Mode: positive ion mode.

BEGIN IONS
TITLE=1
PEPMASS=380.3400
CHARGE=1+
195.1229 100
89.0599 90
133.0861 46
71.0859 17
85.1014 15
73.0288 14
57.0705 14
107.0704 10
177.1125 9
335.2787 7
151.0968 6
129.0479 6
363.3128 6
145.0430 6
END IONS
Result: Fragments with one fitting formula: 151.0968 C6H15O4+, 133.0861 C6H13O3+, 107.0704 C4H11O3+, 89.0599 C4H9O2+, 85.1014 C6H13+, 73.0288 C3H5O2+, 71.0859 C5H11+, 57.0705 C4H9+. Commonly read as 133.0861 (polyethylene glycol unit), 89.0599 (polyethylene glycol unit), though other structures fit. tR 5.5 min.

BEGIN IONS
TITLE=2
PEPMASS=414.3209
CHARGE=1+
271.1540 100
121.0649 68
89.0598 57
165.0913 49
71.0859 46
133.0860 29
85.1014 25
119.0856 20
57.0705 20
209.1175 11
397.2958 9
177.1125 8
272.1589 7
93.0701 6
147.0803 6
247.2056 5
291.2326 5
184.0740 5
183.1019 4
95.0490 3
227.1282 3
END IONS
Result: [M+NH4]+ of C23H40O5; a weak lead is nonoxynol 4, CCCCCCCCCc1ccc(OCCOCCOCCOCCO)cc1 or something close to it. Confidence 0.51. tR 5.4 min.
Chance of each structure for C23H40O5 [M+NH4]+: 0.30 CCCCCCC(C)(C)c1ccc(OCCOCCOCCOCCO)cc1 | 0.19 nonoxynol 4, CCCCCCCCCc1ccc(OCCOCCOCCOCCO)cc1 | 0.51 none of these
Peak assignments: 57.0705 C4H9+ | 71.0859 C5H11+ | 85.1014 C6H13+ | 93.0701 C7H9+ | 119.0856 C9H11+ | 121.0649 C8H9O+ | 147.0803 C10H11O+ | 165.0913 C10H13O2+ | 209.1175 C12H17O3+ | 271.1540 C14H23O5+ | 397.2958 C23H41O5+ loss of NH3

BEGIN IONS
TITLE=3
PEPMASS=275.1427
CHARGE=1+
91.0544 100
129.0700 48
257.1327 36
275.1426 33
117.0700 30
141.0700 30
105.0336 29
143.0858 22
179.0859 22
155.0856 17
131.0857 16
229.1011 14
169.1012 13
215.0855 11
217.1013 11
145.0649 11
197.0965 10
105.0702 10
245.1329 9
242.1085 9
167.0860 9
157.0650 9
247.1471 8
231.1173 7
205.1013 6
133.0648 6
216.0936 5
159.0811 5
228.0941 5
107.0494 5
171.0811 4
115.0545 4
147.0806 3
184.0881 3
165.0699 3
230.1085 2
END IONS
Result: C20H19O+; most likely C20H18O as [M+H]+. No structure assigned. Confidence 0.75. tR 5.4 min.
Peak assignments: 91.0544 C7H7+ | 105.0336 C7H5O+ | 105.0702 C8H9+ | 107.0494 C7H7O+ | 117.0700 C9H9+ | 129.0700 C10H9+ | 131.0857 C10H11+ | 133.0648 C9H9O+ | 141.0700 C11H9+ | 143.0858 C11H11+ | 145.0649 C10H9O+ | 155.0856 C12H11+ | 157.0650 C11H9O+ | 159.0811 C11H11O+ | 167.0860 C13H11+ | 169.1012 C13H13+ | 171.0811 C12H11O+ | 179.0859 C14H11+ loss of C6H8O | 197.0965 C14H13O+ loss of C6H6 | 205.1013 C16H13+ loss of C4H6O | 215.0855 C17H11+ loss of C3H8O | 217.1013 C17H13+ loss of C3H6O | 229.1011 C18H13+ loss of C2H6O | 231.1173 C18H15+ loss of C2H4O | 245.1329 C19H17+ loss of CH2O | 257.1327 C20H17+ loss of H2O | 275.1426 C20H19O+ (precursor)

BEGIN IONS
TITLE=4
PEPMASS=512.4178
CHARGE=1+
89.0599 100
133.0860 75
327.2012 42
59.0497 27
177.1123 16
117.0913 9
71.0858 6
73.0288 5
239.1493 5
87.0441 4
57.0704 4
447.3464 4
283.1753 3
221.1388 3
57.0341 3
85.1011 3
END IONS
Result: C26H58NO8+; most likely C26H54O8 as [M+NH4]+. No structure assigned. Class: Organooxygen compounds. Confidence 0.81. tR 5.4 min.
Chance of each structure for C26H54O8 [M+NH4]+: 0.47 Dodecylheptaglycol, CCCCCCCCCCCCOCCOCCOCCOCCOCCOCCOCCO | 0.03 CCCCCCCCCCC(C)OCCOCCOCCOCCOCCOCCOCCO (in silico) | 0.50 none of these
Peak assignments: 59.0497 C3H7O+ | 71.0858 C5H11+ | 73.0288 C3H5O2+ | 89.0599 C4H9O2+ | 117.0913 C6H13O2+ | 133.0860 C6H13O3+ | 177.1123 C8H17O4+ | 239.1493 C10H23O6+ | 327.2012 C14H31O8+

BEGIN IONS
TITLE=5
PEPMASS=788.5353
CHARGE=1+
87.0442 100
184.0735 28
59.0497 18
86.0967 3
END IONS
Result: Fragments with one fitting formula: 87.0442 C4H7O2+, 59.0497 C3H7O+. tR 5.5 min.

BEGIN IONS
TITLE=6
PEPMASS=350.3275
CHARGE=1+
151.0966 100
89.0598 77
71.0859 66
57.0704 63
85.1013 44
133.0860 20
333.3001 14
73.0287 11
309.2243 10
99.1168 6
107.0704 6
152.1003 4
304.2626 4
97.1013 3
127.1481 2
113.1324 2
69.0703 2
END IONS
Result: [M+NH4]+ of C19H40O4; a weak lead is 2-[2-(2-tridecoxyethoxy)ethoxy]ethanol, CCCCCCCCCCCCCOCCOCCOCCO or something close to it. Class: Organooxygen compounds. Confidence 0.58. tR 5.5 min.
Chance of each structure for C19H40O4 [M+NH4]+: 0.58 2-[2-(2-tridecoxyethoxy)ethoxy]ethanol, CCCCCCCCCCCCCOCCOCCOCCO | 0.07 2-[2-[2-(11-methyldodecoxy)ethoxy]ethoxy]ethanol, CC(C)CCCCCCCCCCOCCOCCOCCO | 0.35 none of these
Peak assignments: 57.0704 C4H9+ | 71.0859 C5H11+ | 73.0287 C3H5O2+ | 85.1013 C6H13+ | 99.1168 C7H15+ | 107.0704 C4H11O3+ | 151.0966 C6H15O4+ | 333.3001 C19H41O4+ loss of NH3

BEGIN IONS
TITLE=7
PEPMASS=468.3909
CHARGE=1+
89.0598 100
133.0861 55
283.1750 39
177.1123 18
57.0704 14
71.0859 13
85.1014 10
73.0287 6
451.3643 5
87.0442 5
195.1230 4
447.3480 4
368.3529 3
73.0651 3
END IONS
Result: C24H54NO7+; most likely C24H50O7 as [M+NH4]+. No structure assigned. Class: Organooxygen compounds. Confidence 0.82. tR 5.5 min.
Chance of each structure for C24H50O7 [M+NH4]+: 0.38 Hexaethylene glycol monododecyl ether, CCCCCCCCCCCCOCCOCCOCCOCCOCCOCCO | 0.05 CCCCCCCCCCC(C)OCCOCCOCCOCCOCCOCCO (in silico) | 0.57 none of these
Peak assignments: 57.0704 C4H9+ | 71.0859 C5H11+ | 73.0287 C3H5O2+ | 85.1014 C6H13+ | 87.0442 C4H7O2+ | 195.1230 C8H19O5+ | 283.1750 C12H27O7+ | 451.3643 C24H51O7+ loss of NH3

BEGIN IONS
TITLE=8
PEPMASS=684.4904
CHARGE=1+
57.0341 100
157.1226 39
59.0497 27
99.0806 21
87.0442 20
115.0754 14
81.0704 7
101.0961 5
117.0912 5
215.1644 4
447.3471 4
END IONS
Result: Best ion formula, uncertain: C34H70NO12+. Confidence 0.79. tR 5.5 min.
Peak assignments: 57.0341 C3H5O+ | 59.0497 C3H7O+ | 81.0704 C6H9+ | 87.0442 C4H7O2+ | 99.0806 C6H11O+ | 101.0961 C6H13O+ | 115.0754 C6H11O2+ | 117.0912 C6H13O2+ | 157.1226 C9H17O2+ | 215.1644 C12H23O3+

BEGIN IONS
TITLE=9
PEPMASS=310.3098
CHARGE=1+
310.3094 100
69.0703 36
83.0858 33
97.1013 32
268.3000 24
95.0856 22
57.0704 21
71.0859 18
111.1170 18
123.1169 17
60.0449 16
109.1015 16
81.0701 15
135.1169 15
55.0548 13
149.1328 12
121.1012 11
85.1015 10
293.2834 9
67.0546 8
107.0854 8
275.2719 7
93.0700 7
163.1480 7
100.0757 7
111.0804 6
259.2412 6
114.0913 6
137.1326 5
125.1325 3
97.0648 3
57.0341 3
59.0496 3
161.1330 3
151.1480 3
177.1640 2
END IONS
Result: A weak lead: FA 20:1 amide, C20H39NO, [M+H]+. Confidence 0.54. tR 5.5 min.
Peak assignments: 55.0548 C4H7+ | 57.0341 C3H5O+ | 57.0704 C4H9+ | 59.0496 C3H7O+ | 60.0449 C2H6NO+ | 67.0546 C5H7+ | 69.0703 C5H9+ | 71.0859 C5H11+ | 81.0701 C6H9+ | 83.0858 C6H11+ | 85.1015 C6H13+ | 93.0700 C7H9+ | 95.0856 C7H11+ | 97.0648 C6H9O+ | 97.1013 C7H13+ | 100.0757 C5H10NO+ | 107.0854 C8H11+ | 109.1015 C8H13+ | 111.0804 C7H11O+ | 111.1170 C8H15+ | 114.0913 C6H12NO+ | 121.1012 C9H13+ | 123.1169 C9H15+ | 125.1325 C9H17+ | 135.1169 C10H15+ | 137.1326 C10H17+ | 149.1328 C11H17+ | 151.1480 C11H19+ | 161.1330 C12H17+ | 163.1480 C12H19+ | 268.3000 C18H38N+ loss of C2H2O | 293.2834 C20H37O+ loss of NH3 | 310.3094 C20H40NO+ (precursor)

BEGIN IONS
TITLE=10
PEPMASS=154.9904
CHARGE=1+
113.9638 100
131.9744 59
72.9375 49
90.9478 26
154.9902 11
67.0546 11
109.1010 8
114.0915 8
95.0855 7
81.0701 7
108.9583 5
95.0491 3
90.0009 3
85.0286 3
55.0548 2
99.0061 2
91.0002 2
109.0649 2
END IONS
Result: Reads as inorganic or metal-containing ion. Confidence 0.80. tR 5.4 min.

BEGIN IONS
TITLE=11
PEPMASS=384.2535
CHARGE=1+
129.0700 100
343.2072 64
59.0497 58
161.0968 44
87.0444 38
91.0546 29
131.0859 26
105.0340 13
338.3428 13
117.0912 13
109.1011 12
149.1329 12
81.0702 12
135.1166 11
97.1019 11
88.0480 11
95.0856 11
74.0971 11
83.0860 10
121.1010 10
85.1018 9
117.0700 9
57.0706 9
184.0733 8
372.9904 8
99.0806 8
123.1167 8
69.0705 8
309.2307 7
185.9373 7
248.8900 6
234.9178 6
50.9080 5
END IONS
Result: C24H34NO3+; most likely C24H30O3 as [M+NH4]+. No structure assigned. Confidence 0.84. tR 5.5 min.
Peak assignments: 57.0706 C4H9+ | 59.0497 C3H7O+ | 69.0705 C5H9+ | 81.0702 C6H9+ | 83.0860 C6H11+ | 85.1018 C6H13+ | 87.0444 C4H7O2+ | 91.0546 C7H7+ | 95.0856 C7H11+ | 97.1019 C7H13+ | 99.0806 C6H11O+ | 105.0340 C7H5O+ | 109.1011 C8H13+ | 117.0700 C9H9+ | 117.0912 C6H13O2+ | 121.1010 C9H13+ | 123.1167 C9H15+ | 129.0700 C10H9+ | 131.0859 C10H11+ | 135.1166 C10H15+ | 149.1329 C11H17+ | 161.0968 C11H13O+

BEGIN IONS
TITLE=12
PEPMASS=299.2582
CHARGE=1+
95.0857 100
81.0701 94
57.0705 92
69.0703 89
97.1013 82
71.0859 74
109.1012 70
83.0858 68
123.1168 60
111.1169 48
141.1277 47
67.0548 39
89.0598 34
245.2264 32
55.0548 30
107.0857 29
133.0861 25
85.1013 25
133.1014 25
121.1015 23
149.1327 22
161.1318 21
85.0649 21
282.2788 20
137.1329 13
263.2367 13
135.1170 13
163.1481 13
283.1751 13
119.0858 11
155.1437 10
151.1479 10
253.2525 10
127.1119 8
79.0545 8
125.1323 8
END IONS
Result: C18H35O3+; most likely C18H34O3 as [M+H]+. No structure assigned. Class: Fatty Acyls. Confidence 0.83. tR 5.5 min.
Chance of each structure for C18H34O3 [M+H]+: 0.46 9-Oxooctadecanoic acid, CCCCCCCCCC(=O)CCCCCCCC(=O)O | 0.05 10-Oxooctadecanoic acid, CCCCCCCCC(=O)CCCCCCCCC(=O)O | 0.04 FA 18:1+1O, CCCCCCCCC1OC1CCCCCCCC(=O)O | 0.45 none of these
Peak assignments: 55.0548 C4H7+ | 57.0705 C4H9+ | 67.0548 C5H7+ | 69.0703 C5H9+ | 71.0859 C5H11+ | 79.0545 C6H7+ | 81.0701 C6H9+ | 83.0858 C6H11+ | 85.0649 C5H9O+ | 85.1013 C6H13+ | 95.0857 C7H11+ | 97.1013 C7H13+ | 107.0857 C8H11+ | 109.1012 C8H13+ | 111.1169 C8H15+ | 119.0858 C9H11+ | 121.1015 C9H13+ | 123.1168 C9H15+ | 125.1323 C9H17+ | 127.1119 C8H15O+ | 133.1014 C10H13+ | 135.1170 C10H15+ | 137.1329 C10H17+ | 141.1277 C9H17O+ | 149.1327 C11H17+ | 151.1479 C11H19+ | 155.1437 C10H19O+ | 161.1318 C12H17+ | 163.1481 C12H19+ | 245.2264 C18H29+ loss of 3 H2O | 253.2525 C17H33O+ loss of CH2O2 | 263.2367 C18H31O+ loss of 2 H2O

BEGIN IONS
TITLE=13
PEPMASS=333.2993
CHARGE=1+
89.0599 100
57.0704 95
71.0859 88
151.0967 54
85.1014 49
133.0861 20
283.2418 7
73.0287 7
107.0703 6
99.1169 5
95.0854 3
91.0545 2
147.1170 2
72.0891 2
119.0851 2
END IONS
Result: [M+H]+ of C19H40O4; a weak lead is 2-[2-(2-tridecoxyethoxy)ethoxy]ethanol, CCCCCCCCCCCCCOCCOCCOCCO or something close to it. Class: Organooxygen compounds. Confidence 0.64. tR 5.5 min.
Chance of each structure for C19H40O4 [M+H]+: 0.64 2-[2-(2-tridecoxyethoxy)ethoxy]ethanol, CCCCCCCCCCCCCOCCOCCOCCO | 0.04 2-[2-[2-(11-methyldodecoxy)ethoxy]ethoxy]ethanol, CC(C)CCCCCCCCCCOCCOCCOCCO | 0.32 none of these
Peak assignments: 57.0704 C4H9+ | 71.0859 C5H11+ | 73.0287 C3H5O2+ | 85.1014 C6H13+ | 99.1169 C7H15+ | 107.0703 C4H11O3+ | 151.0967 C6H15O4+

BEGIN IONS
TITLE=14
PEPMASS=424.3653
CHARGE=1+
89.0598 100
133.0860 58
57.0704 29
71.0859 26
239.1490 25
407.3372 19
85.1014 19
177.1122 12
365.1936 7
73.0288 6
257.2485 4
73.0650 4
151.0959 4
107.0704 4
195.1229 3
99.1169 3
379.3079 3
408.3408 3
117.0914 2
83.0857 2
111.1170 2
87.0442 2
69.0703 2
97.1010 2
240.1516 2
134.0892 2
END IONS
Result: [M+NH4]+ of C22H46O6; a weak lead is Laureth-5, CCCCCCCCCCCCOCCOCCOCCOCCOCCO or something close to it. Class: Organooxygen compounds. Confidence 0.69. tR 5.5 min.
Chance of each structure for C22H46O6 [M+NH4]+: 0.69 Laureth-5, CCCCCCCCCCCCOCCOCCOCCOCCOCCO | 0.07 CCCCCC(C)CCCCCOCCOCCOCCOCCOCCO | 0.06 CCCCCCCCC(C)CCOCCOCCOCCOCCOCCO | 0.03 CCCCCCC(C)CCCCOCCOCCOCCOCCOCCO | 0.15 none of these
Peak assignments: 57.0704 C4H9+ | 71.0859 C5H11+ | 73.0288 C3H5O2+ | 73.0650 C4H9O+ | 85.1014 C6H13+ | 151.0959 C6H15O4+ | 239.1490 C10H23O6+ | 407.3372 C22H47O6+ loss of NH3

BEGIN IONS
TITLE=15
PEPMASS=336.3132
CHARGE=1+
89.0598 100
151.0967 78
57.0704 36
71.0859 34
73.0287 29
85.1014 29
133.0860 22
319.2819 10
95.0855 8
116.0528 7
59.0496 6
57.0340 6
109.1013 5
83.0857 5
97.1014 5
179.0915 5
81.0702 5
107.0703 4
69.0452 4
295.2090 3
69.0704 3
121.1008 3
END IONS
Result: Fragments with one fitting formula: 133.0860 C6H13O3+, 109.1013 C8H13+, 97.1014 C7H13+, 95.0855 C7H11+, 89.0598 C4H9O2+, 85.1014 C6H13+, 83.0857 C6H11+, 73.0287 C3H5O2+, 71.0859 C5H11+, 59.0496 C3H7O+, 57.0704 C4H9+, 57.0340 C3H5O+. Commonly read as 133.0860 (polyethylene glycol unit), 89.0598 (polyethylene glycol unit), though other structures fit. tR 5.5 min.

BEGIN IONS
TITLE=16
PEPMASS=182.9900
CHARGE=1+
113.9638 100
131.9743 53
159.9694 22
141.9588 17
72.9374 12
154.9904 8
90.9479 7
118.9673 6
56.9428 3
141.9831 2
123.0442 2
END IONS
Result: Reads as inorganic or metal-containing ion. Confidence 0.80. tR 5.5 min.

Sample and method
Species: Homo sapiens
MS platform: Q Exactive
Study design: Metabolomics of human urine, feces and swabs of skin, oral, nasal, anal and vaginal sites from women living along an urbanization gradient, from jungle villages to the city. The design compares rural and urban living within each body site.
Method: C18 positive ESI, Q Exactive
Material: standard mix of compounds
Run type: standard
Data set: Amerindians UrbanizationGradient
Repository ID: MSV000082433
